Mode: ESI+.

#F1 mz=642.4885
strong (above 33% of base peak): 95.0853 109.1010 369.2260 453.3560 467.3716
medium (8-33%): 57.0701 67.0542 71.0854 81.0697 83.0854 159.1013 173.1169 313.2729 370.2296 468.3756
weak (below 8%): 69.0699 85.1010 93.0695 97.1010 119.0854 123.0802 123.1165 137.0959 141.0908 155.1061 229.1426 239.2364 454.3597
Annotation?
Small ions: 109.1010 C8H13+, 95.0853 C7H11+, 67.0542 C5H7+. Retention time: 9.7 min.

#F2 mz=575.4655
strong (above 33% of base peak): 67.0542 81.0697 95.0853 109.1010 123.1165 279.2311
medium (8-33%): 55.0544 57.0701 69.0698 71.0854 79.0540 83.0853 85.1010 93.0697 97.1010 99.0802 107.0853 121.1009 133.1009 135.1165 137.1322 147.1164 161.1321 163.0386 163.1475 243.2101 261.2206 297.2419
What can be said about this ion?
Tentative composition C36H63O5+. A better scan would help confirm this. Confidence 0.83. Retention time: 9.7 min.

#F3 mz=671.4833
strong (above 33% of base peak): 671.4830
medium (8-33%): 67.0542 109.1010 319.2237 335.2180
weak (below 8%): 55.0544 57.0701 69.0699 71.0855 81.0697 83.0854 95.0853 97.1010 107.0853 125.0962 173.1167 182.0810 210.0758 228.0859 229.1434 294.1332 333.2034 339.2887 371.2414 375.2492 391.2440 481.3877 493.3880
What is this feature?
Tentative composition C39H68NaO7+. Retention time: 9.6 min.

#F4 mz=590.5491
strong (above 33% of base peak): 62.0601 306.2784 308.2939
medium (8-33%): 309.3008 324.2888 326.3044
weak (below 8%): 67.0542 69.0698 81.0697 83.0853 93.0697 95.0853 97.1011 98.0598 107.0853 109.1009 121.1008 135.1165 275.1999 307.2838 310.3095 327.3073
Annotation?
Ion C38H72NO3+, likely [M+H]+ of C38H71NO3; structure open. Confidence 0.85. Retention time: 9.6 min.

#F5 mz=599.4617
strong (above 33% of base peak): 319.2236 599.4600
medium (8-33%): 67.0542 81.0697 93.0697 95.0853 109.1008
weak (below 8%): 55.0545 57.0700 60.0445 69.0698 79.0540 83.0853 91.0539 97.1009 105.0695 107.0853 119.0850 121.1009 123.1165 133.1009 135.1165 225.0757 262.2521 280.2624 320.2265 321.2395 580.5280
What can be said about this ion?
Tentative composition C36H64NaO5+. Retention time: 9.7 min.

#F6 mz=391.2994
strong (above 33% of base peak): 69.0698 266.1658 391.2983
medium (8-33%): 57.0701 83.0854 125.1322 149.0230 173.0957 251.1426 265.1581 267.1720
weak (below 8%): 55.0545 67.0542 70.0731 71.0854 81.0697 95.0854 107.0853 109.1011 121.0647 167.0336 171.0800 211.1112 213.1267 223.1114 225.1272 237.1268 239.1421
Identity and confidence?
Tentative formulas, best first: C28H39O+ (88% of fragment height). Small ions: 83.0854 C6H11+, 69.0698 C5H9+, 57.0701 C4H9+. Retention time: 9.7 min.

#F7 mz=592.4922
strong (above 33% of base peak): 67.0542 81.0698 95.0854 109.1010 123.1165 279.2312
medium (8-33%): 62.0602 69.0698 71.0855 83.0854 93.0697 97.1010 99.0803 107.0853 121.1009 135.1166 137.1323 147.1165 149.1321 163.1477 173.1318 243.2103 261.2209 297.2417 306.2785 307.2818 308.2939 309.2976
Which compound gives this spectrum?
Ion C36H66NO5+, likely [M+NH4]+ of C36H62O5; structure open. Confidence 0.89. Retention time: 9.7 min.

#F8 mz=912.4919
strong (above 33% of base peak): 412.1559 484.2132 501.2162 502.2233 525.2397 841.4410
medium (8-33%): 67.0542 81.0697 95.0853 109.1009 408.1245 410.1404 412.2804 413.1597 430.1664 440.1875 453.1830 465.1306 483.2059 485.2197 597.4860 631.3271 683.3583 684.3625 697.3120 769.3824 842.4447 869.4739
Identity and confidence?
Small ions: 95.0853 C7H11+, 81.0697 C6H9+, 67.0542 C5H7+. Retention time: 9.6 min.

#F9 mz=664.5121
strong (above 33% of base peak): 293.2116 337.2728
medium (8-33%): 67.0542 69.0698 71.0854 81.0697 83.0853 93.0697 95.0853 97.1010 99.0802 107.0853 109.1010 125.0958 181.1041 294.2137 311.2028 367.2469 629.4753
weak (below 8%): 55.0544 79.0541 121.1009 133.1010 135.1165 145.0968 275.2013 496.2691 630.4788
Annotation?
Ion C39H70NO7+, likely [M+NH4]+ of C39H66O7; structure open. A better scan would help confirm this. Confidence 0.75. Retention time: 9.6 min.

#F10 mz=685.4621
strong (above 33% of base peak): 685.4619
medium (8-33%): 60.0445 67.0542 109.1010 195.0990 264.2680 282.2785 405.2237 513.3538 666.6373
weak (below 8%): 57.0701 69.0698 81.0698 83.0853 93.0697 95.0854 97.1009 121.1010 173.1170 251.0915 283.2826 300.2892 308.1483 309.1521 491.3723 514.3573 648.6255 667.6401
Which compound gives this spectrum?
Peaks explained: 513.3538 C30H50NaO5+, 405.2237 C21H34NaO6+, 109.1010 C8H13+. Tentative composition C39H66NaO8+. Retention time: 9.6 min.

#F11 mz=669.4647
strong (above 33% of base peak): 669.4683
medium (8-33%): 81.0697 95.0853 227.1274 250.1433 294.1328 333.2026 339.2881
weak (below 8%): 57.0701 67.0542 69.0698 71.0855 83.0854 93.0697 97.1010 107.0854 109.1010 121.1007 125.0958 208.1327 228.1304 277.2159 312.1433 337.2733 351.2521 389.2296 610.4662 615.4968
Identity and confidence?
Tentative formulas, best first: C36H65N2O9+ (96% of fragment height). Small ions: 109.1010 C8H13+, 95.0853 C7H11+, 81.0697 C6H9+. Retention time: 9.7 min.

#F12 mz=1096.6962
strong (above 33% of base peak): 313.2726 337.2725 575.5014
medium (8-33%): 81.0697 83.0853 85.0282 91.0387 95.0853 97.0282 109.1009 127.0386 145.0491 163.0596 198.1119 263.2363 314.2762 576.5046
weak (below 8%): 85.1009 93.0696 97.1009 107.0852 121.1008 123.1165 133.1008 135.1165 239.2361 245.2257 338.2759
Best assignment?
Small ions: 95.0853 C7H11+, 91.0387 C3H7O3+, 85.0282 C4H5O2+. Retention time: 9.7 min.

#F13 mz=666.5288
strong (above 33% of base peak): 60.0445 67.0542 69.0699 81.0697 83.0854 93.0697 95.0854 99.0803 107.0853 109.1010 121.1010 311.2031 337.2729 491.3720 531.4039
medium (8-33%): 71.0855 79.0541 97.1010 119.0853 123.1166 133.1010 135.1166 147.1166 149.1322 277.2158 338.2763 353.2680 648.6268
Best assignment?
Tentative composition C39H72NO7+. A better scan would help confirm this. Confidence 0.71. Retention time: 9.6 min.

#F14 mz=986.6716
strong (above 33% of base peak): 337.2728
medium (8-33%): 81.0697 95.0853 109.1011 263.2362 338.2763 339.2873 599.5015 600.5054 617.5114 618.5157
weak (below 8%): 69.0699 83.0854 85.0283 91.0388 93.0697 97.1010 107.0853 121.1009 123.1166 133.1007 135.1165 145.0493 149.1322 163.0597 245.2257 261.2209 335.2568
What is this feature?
Small ions: 109.1011 C8H13+, 95.0853 C7H11+, 81.0697 C6H9+. Retention time: 9.7 min.

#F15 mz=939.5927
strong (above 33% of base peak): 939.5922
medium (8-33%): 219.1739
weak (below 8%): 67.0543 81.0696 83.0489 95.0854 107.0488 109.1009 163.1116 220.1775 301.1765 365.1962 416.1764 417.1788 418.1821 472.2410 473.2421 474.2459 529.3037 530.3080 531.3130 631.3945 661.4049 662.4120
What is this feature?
Tentatively CC(C)(C)c1cc(CCC(=O)OCC(CO)(COC(=O)CCc2cc(C(C)(C)C)c(O)c(C(C)(C)C)c2)COC(=O)CCc2cc(C(C)(C)C)c(O)c(C(C)(C)C)c2)cc(C(C)(C)C)c1O (C56H84O10, [M+Na]+). Confidence 0.55. Retention time: 9.6 min.
Chance of each structure for C56H84O10 [M+Na]+: CC(C)(C)c1cc(CCC(=O)OCC(CO)(COC(=O)CCc2cc(C(C)(C)C)c(O)c(C(C)(C)C)c2)COC(=O)CCc2cc(C(C)(C)C)c(O)c(C(C)(C)C)c2)cc(C(C)(C)C)c1O, p=0.55; none of these, p=0.45

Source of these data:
Species: Alternaria
MS platform: Q Exactive
Preparation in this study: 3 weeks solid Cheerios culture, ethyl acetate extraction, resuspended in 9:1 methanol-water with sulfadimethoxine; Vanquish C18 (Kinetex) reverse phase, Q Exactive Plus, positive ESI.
Time: 3 weeks
Method: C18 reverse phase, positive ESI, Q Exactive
Material: fungal culture extract
Extract: ethyl acetate
Project: Chemical and Genetic Fungal Diversity
Keywords: LCMS, ALTERNARIA
Repository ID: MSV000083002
